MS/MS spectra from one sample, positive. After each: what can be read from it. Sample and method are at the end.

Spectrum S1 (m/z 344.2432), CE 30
266.1254 31
231.1017 29
184.0015 30
88.1122 100 C5H14N+
Annotation: Tentative composition C18H34NO5+. (p = 0.72) The spectrum may be mixed. RT = 6.4 min

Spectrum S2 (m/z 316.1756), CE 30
111.0444 100 C6H7O2+
102.0917 77 C5H12NO+
88.1119 76 C5H14N+
Annotation: Tentative composition C15H26NO6+. (p = 0.69) The spectrum may be mixed. RT = 6.4 min

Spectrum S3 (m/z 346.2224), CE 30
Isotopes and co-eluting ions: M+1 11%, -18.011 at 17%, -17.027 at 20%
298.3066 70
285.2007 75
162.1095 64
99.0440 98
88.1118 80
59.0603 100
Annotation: Ion formula C17H32NO6+; adduct and structure open. This scan alone may not settle the call. Some main peaks are unassigned, so the spectrum may be mixed. RT = 6.4 min

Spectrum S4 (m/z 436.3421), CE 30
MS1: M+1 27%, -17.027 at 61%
167.0342 15 C8H7O4+
149.0228 100 C8H5O3+
123.0803 17 C8H11O+
81.8786 15
71.0854 24 C5H11+
61.0073 13
Annotation: Ion C26H46NO4+, likely [M+NH4]+ of C26H42O4; structure open. (p = 0.91). RT = 6.4 min.
Chance of each structure for C26H42O4 [M+NH4]+: Dinonyl phthalate, CCCCCCCCCOC(=O)c1ccccc1C(=O)OCCCCCCCCC, p=0.11 | Octyl decyl phthalate, CCCCCCCCCCOC(=O)c1ccccc1C(=O)OCCCCCCCC, p=0.05 | 1-O-heptyl 2-O-undecyl benzene-1,2-dicarboxylate, CCCCCCCCCCCOC(=O)c1ccccc1C(=O)OCCCCCCC, p=0.04 | bis(2-ethylheptyl) benzene-1,2-dicarboxylate, CCCCCC(CC)COC(=O)c1ccccc1C(=O)OCC(CC)CCCCC, p=0.03 | something else, p=0.77

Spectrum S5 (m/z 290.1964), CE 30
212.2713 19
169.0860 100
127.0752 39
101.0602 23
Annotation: Tentative composition C14H28NO5+. This scan alone may not settle the call. Some main peaks are unassigned, so the spectrum may be mixed. The spectrum may be mixed. RT = 6.4 min

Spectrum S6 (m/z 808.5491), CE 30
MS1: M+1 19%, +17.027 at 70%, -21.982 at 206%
625.4835 5 C40H65O5+
184.0732 100 C5H15NO4P+
184.0524 5
Annotation: Tentative composition C45H79NO9P+. RT = 6.4 min

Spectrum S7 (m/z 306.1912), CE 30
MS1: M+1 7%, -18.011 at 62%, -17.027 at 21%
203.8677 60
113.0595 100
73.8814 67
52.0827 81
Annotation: Ion formula C14H28NO6+; adduct and structure open. This scan alone may not settle the call. Some main peaks are unassigned, so the spectrum may be mixed. RT = 6.4 min

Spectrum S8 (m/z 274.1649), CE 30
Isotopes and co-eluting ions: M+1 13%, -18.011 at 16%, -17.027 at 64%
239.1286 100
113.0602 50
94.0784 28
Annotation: Tentative composition C13H24NO5+. RT = 6.4 min

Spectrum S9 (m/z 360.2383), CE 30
355.7610 36
337.6553 38
191.0562 30
123.0801 34 C8H11O+
97.0644 43 C6H9O+
88.1121 100 C5H14N+
Annotation: Tentative composition C18H34NO6+. This scan alone may not settle the call. (p = 0.88) The spectrum may be mixed. RT = 6.4 min

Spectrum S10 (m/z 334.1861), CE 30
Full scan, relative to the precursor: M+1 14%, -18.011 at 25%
297.2495 37
180.0070 45
113.0595 74 C6H9O2+
101.0593 75 C5H9O2+
99.0437 47 C5H7O2+
97.0650 100 C6H9O+
89.9404 45
59.0490 46 C3H7O+
Annotation: Ion formula C15H28NO7+; adduct and structure open. This scan alone may not settle the call. (p = 0.94). RT = 6.4 min

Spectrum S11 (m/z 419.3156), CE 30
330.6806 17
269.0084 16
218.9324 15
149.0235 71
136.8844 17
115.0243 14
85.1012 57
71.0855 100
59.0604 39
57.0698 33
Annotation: Tentative formulas, best first: C26H43O4+ (55% of fragment height). Under C26H43O4+: peaks explained: 149.0235 C8H5O3+, 85.1012 C6H13+, 71.0855 C5H11+, 57.0698 C4H9+. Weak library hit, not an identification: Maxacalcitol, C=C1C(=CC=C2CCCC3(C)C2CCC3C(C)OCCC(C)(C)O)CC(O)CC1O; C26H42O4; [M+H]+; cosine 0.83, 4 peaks. The spectrum may be mixed. RT = 6.4 min

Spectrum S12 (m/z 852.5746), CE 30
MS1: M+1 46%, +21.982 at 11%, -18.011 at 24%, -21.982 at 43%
184.0732 100 C5H15NO4P+
Annotation: Ion C47H83NO10P+, likely [M+H]+ of C47H82NO10P; structure open. (p = 0.72). RT = 6.5 min

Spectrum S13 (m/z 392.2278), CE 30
204.0491 5 C7H10NO6+
168.0372 7
167.0338 12 C8H7O4+
159.0865 6
150.0267 46
149.0232 100 C8H5O3+
123.0803 5 C8H11O+
113.0601 8 C6H9O2+
101.0604 6 C5H9O2+
97.0653 8 C6H9O+
95.0844 5
88.1119 19 C5H14N+
71.0855 18 C5H11+
57.0698 16 C4H9+
Annotation: Tentative composition C18H34NO8+. Another ion of the same compound would help confirm this. (p = 0.78) The spectrum may be mixed. RT = 6.5 min

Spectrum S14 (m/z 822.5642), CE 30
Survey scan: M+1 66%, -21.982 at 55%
639.4907 3
184.0732 100 C5H15NO4P+
86.0964 4
Annotation: Ion C46H81NO9P+, likely [M+H]+ of C46H80NO9P; structure open. (p = 0.89). RT = 6.4 min

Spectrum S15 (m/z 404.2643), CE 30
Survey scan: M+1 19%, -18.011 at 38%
186.8693 38
113.0594 35 C6H9O2+
97.0647 35 C6H9O+
88.1120 100 C5H14N+
60.0807 34 C3H10N+
Annotation: Tentative composition C20H38NO7+. (p = 0.85). RT = 6.4 min

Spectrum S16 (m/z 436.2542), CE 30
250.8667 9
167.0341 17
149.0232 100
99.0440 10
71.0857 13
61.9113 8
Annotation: Low-mass fragments fit 99.0440 C5H7O2+, 71.0857 C5H11+. No confident formula. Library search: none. The spectrum may be mixed. RT = 6.4 min

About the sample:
Sample origin: Caenorhabditis elegans
Mass spectrometer: Thermo Orbitrap ID-X Tribrid
Study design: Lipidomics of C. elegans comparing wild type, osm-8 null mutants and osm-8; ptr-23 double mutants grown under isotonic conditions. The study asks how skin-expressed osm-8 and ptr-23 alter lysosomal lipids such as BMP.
Time: day 1 adult
Method: positive mode lipidomics, C18
Material: whole worms (day 1 adults)
Genotype: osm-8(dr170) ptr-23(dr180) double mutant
Medium: NGM plates with OP50, 51 mM NaCl
Project: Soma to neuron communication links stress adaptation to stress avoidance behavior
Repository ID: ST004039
